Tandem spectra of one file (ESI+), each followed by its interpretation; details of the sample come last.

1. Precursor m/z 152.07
strong (>30%): 65.039 110.060 152.071
medium (5-30%): 57.935 58.048 82.065 92.050 95.043 96.047 97.059 109.046 111.044 115.964 116.972 124.070 125.067 125.073 133.975
weak (<5%): 57.045 83.043 96.040 124.075
Interpretation: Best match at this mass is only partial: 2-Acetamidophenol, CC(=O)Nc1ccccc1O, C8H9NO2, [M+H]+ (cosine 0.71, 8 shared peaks). Small ions: 111.044 C6H7O2+, 110.060 C6H8NO+, 92.050 C6H6N+, 82.065 C5H8N+, 65.039 C5H5+. Retention 779 s.

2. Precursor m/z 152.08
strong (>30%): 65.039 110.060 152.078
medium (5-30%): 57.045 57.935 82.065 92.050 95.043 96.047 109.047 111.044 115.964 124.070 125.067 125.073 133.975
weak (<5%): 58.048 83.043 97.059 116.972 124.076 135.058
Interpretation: Small ions: 110.060 C6H8NO+, 92.050 C6H6N+, 82.065 C5H8N+, 57.045 C2H5N2+. Retention 779 s.

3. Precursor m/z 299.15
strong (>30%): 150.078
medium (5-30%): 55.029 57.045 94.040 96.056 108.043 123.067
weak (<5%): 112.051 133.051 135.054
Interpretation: The ion at 150.078 would be the monomer if this is a proton-bound dimer. Small ions: 150.078 C6H8N5+, 123.067 C5H7N4+, 96.056 C4H6N3+, 94.040 C4H4N3+, 57.045 C2H5N2+, 55.029 C2H3N2+. Retention 780 s.

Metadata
MS platform: Q Exactive
This injection: run type: standard; method: MS/MS fragmentation, positive mode; material: metabolite standard mixture 2 (amino acids, organic acids, sugars, lactones, carnitine, choline)
Title: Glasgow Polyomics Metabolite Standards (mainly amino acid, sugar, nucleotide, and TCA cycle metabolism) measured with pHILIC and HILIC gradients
Tags: Metabolite Standards, Reference Compounds, Amino acids, Sugars, TCA cycle intermediates, pHILIC
Accession: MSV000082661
